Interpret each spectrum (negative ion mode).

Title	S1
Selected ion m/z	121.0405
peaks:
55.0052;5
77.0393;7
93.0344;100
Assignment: Likely formula C6H6N2O ([M-H]-, ion C6H5N2O-). The spectrum may be mixed. RT = 182 s Energy setting: 40.

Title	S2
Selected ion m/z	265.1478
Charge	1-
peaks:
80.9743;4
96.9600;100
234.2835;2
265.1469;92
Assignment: Likely formula C12H26O4S ([M-H]-, ion C12H25O4S-). Class: Organic sulfuric acids and derivatives. RT = 182 s Energy setting: 40.
Peak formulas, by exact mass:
- 96.9600 HO4S-
- 265.1469 precursor
Candidates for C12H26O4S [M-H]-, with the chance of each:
- Dodecyl sulfate, CCCCCCCCCCCCOS(=O)(=O)O (0.30)
- dodecan-5-yl hydrogen sulfate, CCCCCCCC(CCCC)OS(=O)(=O)O (0.04)
- dodecan-4-yl hydrogen sulfate, CCCCCCCCC(CCC)OS(=O)(=O)O (0.03)
- something else (0.63)

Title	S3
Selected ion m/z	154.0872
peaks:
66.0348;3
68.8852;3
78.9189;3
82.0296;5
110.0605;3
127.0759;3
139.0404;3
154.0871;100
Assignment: Likely formula C8H13NO2 ([M-H]-, ion C8H12NO2-). RT = 182 s Energy setting: 40.
Peak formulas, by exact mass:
- 66.0348 C4H4N- (loss of C4H8O2)
- 82.0296 C4H4NO- (loss of C4H8O)
- 110.0605 C6H8NO- (loss of C2H4O)
- 127.0759 C7H11O2- (loss of HCN)
- 154.0871 precursor

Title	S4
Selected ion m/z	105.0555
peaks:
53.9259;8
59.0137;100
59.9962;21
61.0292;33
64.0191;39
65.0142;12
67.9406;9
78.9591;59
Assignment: Mass differences fit C2H6O to 59.0137. Low-mass fragments fit 61.0292 C2H5O2-, 59.0137 C2H3O2-. RT = 183 s Energy setting: 40.

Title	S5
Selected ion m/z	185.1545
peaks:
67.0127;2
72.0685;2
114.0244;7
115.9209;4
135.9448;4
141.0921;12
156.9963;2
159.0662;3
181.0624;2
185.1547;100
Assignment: Ion formula probably C11H21O2-. RT = 183 s Energy setting: 40.

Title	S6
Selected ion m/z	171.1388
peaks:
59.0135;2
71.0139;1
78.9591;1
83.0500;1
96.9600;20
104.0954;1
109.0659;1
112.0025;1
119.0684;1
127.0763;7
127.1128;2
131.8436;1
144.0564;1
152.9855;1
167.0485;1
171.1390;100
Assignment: Likely formula C10H20O2 ([M-H]-, ion C10H19O2-). RT = 184 s Energy setting: 40.

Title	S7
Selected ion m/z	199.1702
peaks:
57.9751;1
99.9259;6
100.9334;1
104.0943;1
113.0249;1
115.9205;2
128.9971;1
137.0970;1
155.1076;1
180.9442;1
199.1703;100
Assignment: Likely formula C12H24O2 ([M-H]-, ion C12H23O2-). RT = 184 s Energy setting: 40.

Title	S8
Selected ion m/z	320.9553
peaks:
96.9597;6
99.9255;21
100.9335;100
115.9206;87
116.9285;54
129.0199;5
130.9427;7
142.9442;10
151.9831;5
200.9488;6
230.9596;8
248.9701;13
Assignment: Likely inorganic or metal-containing ion. RT = 184 s Energy setting: 40.

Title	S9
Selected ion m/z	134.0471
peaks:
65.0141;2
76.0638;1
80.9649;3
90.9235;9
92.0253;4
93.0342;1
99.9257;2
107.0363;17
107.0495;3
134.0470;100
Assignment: Ion formula probably C5H4N5-. This scan alone may not settle the call. RT = 184 s Energy setting: 40.
Peak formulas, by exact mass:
- 65.0141 C3HN2- (loss of C2H3N3)
- 92.0253 C4H2N3- (loss of CH2N2)
- 107.0363 C4H3N4- (loss of HCN)
- 134.0470 precursor

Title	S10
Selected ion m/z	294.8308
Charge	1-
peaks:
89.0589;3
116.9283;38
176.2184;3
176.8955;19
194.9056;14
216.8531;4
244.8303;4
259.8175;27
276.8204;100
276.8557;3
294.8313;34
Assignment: Likely inorganic or metal-containing ion. RT = 185 s Energy setting: 40.

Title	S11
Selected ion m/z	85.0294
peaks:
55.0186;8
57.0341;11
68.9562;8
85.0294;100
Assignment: Likely formula C4H6O2 ([M-H]-, ion C4H5O2-). This scan alone may not settle the call. RT = 185 s Energy setting: 40.
Peak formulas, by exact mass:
- 55.0186 C3H3O- (loss of CH2O)
- 57.0341 C3H5O- (loss of CO)
- 85.0294 precursor
Candidates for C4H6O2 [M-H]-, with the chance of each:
- Methacrylic acid, C=C(C)C(=O)O (0.31)
- 1,4-Butynediol, OCC#CCO (0.15)
- Crotonic acid, CC=CC(=O)O (0.11)
- buta-2,3-diene-1,2-diol, C=C=C(O)CO (0.06)
- Cyclopropane carboxylic acid, O=C(O)C1CC1 (0.04)
- something else (0.33)

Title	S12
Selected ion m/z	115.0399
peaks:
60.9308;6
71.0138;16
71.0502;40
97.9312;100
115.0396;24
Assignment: Likely formula C5H8O3 ([M-H]-, ion C5H7O3-). The spectrum may be mixed. RT = 185 s Energy setting: 40.

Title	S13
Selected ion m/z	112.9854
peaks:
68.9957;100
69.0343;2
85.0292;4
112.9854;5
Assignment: [M-H]- of C2HF3O2; a weak lead is Trifluoroacetic acid, O=C(O)C(F)(F)F or something close to it. Class: Carboxylic acids and derivatives. RT = 185 s Energy setting: 40.
Peak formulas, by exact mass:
- 68.9957 CF3- (loss of CO2)
- 112.9854 precursor
Candidates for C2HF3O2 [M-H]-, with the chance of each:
- Trifluoroacetic acid, O=C(O)C(F)(F)F (0.49)
- something else (0.51)

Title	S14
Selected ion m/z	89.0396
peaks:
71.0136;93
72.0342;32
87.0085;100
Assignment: Ion formula probably C7H5-. This ion alone may not settle the call. The spectrum may be mixed. RT = 185 s Energy setting: 40.

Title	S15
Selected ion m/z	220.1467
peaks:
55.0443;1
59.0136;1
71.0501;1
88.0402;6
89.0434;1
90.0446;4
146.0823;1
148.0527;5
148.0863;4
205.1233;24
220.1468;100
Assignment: Low-mass fragments fit 71.0501 C4H7O-. The spectrum may be mixed. RT = 185 s Energy setting: 40.

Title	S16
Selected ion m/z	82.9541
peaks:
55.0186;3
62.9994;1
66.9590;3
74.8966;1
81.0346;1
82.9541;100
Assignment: No annotation. The spectrum may be mixed. RT = 186 s Energy setting: 40.

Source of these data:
Mass spectrometer: Thermo Q Exactive HF-X Orbitrap
Preparation in this study: Tissue (10 mg) extracted in 80% methanol with heavy-labelled internal standards; HILIC ZIC-pHILIC pH 9; Q Exactive HF-X, positive/negative polarity switching, full MS; pooled QC injected regularly.
Run type: pooled QC
Method: data-dependent MS/MS, negative mode
This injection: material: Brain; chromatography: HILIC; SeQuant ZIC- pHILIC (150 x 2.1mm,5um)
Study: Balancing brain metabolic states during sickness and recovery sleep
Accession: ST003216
